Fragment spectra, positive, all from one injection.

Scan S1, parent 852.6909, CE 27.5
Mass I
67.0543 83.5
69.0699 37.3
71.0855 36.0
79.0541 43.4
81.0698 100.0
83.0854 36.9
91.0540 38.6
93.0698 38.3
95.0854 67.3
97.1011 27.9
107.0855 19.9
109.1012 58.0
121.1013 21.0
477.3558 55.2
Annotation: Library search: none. Formula: undetermined. Small ions: 109.1012 C8H13+, 107.0855 C8H11+, 97.1011 C7H13+, 95.0854 C7H11+, 93.0698 C7H9+, 91.0540 C7H7+, 83.0854 C6H11+, 81.0698 C6H9+, 79.0541 C6H7+, 71.0855 C5H11+, 69.0699 C5H9+, 67.0543 C5H7+.

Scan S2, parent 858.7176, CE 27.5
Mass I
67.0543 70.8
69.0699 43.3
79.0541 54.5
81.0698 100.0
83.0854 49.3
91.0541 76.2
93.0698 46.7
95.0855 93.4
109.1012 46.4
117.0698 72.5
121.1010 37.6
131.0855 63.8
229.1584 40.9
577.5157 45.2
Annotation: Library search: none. Formula: undetermined. Small ions: 131.0855 C10H11+, 117.0698 C9H9+, 109.1012 C8H13+, 95.0855 C7H11+, 93.0698 C7H9+, 91.0541 C7H7+, 83.0854 C6H11+, 81.0698 C6H9+, 79.0541 C6H7+, 69.0699 C5H9+, 67.0543 C5H7+.

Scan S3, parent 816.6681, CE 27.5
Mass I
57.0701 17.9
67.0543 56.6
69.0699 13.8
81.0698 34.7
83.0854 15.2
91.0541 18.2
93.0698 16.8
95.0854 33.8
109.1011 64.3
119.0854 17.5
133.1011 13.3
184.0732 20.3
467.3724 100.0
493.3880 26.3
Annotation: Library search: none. Formula: undetermined. Small ions: 133.1011 C10H13+, 119.0854 C9H11+, 109.1011 C8H13+, 95.0854 C7H11+, 93.0698 C7H9+, 91.0541 C7H7+, 83.0854 C6H11+, 81.0698 C6H9+, 69.0699 C5H9+, 67.0543 C5H7+, 57.0701 C4H9+.
